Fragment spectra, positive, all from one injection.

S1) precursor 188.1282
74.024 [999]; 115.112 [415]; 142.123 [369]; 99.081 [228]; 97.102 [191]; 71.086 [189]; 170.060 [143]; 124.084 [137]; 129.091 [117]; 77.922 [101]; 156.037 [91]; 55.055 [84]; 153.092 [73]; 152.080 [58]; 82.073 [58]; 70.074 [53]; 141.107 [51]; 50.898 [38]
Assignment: Tentatively 2-amino-4-oxononanoic acid, CCCCCC(=O)CC(N)C(=O)O (C9H17NO3, [M+H]+). Class: Carboxylic acids and derivatives. Observed at 1.6 min.
Peaks:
- 153.092 C9H13O2+ (loss of H2O + NH3)
- 142.123 C8H16NO+ (loss of CH2O2)
- 129.091 C7H13O2+ (loss of C2H5NO)
- 115.112 C7H15O+ (loss of C2H3NO2)
- 99.081 C6H11O+ (loss of C3H7NO2)
- 97.102 C7H13+ (loss of C2H5NO3)
- 74.024 C2H4NO2+
- 71.086 C5H11+
- 55.055 C4H7+
Ranked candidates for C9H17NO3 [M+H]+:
- 2-amino-4-oxononanoic acid, CCCCCC(=O)CC(N)C(=O)O (66%)
- none of these (34%)

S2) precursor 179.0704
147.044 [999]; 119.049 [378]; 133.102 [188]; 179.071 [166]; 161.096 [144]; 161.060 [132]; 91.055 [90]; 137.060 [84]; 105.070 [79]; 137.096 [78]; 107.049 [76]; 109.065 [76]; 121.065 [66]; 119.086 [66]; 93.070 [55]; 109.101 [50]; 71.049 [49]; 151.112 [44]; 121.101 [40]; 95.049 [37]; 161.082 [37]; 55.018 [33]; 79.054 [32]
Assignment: [M+H]+ of C10H10O3; a weak lead is Methyl 4-hydroxycinnamate, COC(=O)C=Cc1ccc(O)cc1 or something close to it. Observed at 1.6 min.
Peaks:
- 179.071 C10H11O3+ precursor
- 161.060 C10H9O2+ (loss of H2O)
- 147.044 C9H7O2+ (loss of CH4O)
- 137.060 C8H9O2+ (loss of C2H2O)
- 121.065 C8H9O+ (loss of C2H2O2)
- 119.049 C8H7O+ (loss of C2H4O2)
- 109.065 C7H9O+ (loss of C3H2O2)
- 107.049 C7H7O+ (loss of C3H4O2)
- 105.070 C8H9+ (loss of C2H2O3)
- 93.070 C7H9+ (loss of C3H2O3)
- 91.055 C7H7+ (loss of C3H4O3)
- 71.049 C4H7O+
Ranked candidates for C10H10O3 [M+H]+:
- Methyl 4-hydroxycinnamate, COC(=O)C=Cc1ccc(O)cc1 (39%)
- Coniferyl aldehyde, COc1cc(C=CC=O)ccc1O (7%)
- none of these (54%)

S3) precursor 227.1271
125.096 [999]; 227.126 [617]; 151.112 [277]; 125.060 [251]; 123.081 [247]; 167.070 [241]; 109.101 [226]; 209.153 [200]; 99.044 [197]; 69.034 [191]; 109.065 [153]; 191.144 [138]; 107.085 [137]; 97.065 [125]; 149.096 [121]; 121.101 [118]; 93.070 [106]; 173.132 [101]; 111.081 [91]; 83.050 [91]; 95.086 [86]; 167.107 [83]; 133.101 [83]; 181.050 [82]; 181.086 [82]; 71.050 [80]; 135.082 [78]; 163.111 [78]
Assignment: Fragments with one fitting formula: 173.132 C13H17+, 163.111 C11H15O+, 151.112 C10H15O+, 149.096 C10H13O+, 133.101 C10H13+, 125.096 C8H13O+, 125.060 C7H9O2+, 123.081 C8H11O+, 121.101 C9H13+, 111.081 C7H11O+, 109.101 C8H13+, 109.065 C7H9O+, 107.085 C8H11+, 99.044 C5H7O2+, 97.065 C6H9O+, 95.086 C7H11+, 93.070 C7H9+, 83.050 C5H7O+, 71.050 C4H7O+, 69.034 C4H5O+. Observed at 1.6 min.

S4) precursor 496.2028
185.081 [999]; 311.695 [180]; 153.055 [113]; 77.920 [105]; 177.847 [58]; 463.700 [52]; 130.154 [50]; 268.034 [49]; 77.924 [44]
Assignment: [M+NH4]+ of C20H30O13; a weak lead is Kelampayoside A, COc1cc(OC2OC(COC3OCC(O)(CO)C3O)C(O)C(O)C2O)cc(OC)c1OC or something close to it. Observed at 1.6 min.
Peaks:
- 185.081 C9H13O4+
- 153.055 C8H9O3+
Ranked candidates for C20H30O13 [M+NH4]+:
- Kelampayoside A, COc1cc(OC2OC(COC3OCC(O)(CO)C3O)C(O)C(O)C2O)cc(OC)c1OC (12%)
- COc1cc(OC2OC(COC3OCC(O)C(O)C3O)C(O)C(O)C2O)cc(OC)c1OC (3%)
- none of these (85%)

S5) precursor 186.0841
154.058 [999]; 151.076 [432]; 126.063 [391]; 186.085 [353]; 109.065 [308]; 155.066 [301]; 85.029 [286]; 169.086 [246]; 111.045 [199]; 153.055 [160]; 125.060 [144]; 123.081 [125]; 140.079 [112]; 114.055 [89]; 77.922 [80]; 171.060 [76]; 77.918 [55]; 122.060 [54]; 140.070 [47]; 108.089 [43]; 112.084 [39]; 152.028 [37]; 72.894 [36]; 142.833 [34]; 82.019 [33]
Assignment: Ion formula C9H13O4+; adduct and structure open. What was isolated is the M+1 isotope of that ion. Observed at 1.6 min.

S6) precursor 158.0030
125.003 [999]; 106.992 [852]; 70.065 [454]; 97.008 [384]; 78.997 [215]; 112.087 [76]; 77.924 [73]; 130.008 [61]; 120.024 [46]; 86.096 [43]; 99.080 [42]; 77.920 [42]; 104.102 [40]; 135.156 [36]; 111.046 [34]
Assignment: Not annotated. Observed at 1.6 min.

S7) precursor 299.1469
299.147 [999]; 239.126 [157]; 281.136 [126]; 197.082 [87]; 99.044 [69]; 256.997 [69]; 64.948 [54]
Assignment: Ion formula probably C13H24NaO6+. Observed at 1.7 min.
Peaks:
- 299.147 C13H24NaO6+ precursor
- 281.136 C13H22NaO5+ (loss of H2O)
- 239.126 C11H20NaO4+ (loss of C2H4O2)
- 197.082 C10H13O4+
- 99.044 C5H7O2+
Ranked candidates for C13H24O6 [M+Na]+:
- CCCCCC1OCC2OC(OC)C(O)C(O)C2O1 (12%)
- none of these (88%)

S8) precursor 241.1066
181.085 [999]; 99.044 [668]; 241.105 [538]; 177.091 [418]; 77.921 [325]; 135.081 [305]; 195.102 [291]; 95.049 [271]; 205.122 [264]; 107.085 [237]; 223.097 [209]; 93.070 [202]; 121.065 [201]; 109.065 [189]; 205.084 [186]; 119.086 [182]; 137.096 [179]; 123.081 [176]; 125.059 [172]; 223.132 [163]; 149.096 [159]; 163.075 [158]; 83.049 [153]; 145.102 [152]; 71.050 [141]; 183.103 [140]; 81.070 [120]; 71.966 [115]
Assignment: Ion formula C12H17O5+; adduct and structure open. Observed at 1.8 min.
Peaks:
- 241.105 C12H17O5+ precursor
- 223.097 C12H15O4+ (loss of H2O)
- 195.102 C11H15O3+ (loss of CH2O2)
- 183.103 C10H15O3+ (loss of C2H2O2)
- 177.091 C11H13O2+ (loss of CH2O2 + H2O)
- 163.075 C10H11O2+ (loss of C2H6O3)
- 149.096 C10H13O+ (loss of C2H4O4)
- 145.102 C11H13+ (loss of CH4O5)
- 137.096 C9H13O+
- 135.081 C9H11O+
- 125.059 C7H9O2+
- 123.081 C8H11O+
- 121.065 C8H9O+
- 119.086 C9H11+
- 109.065 C7H9O+
- 107.085 C8H11+
- 99.044 C5H7O2+
- 95.049 C6H7O+
- 93.070 C7H9+
- 83.049 C5H7O+
- 81.070 C6H9+
- 71.050 C4H7O+

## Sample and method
Species: Homo sapiens
MS platform: Q Exactive
Sample metadata: material: skin swab
Project: Pharm vs Control Skin study
Tags: Skin, Metabolomics, Drugs
Accession: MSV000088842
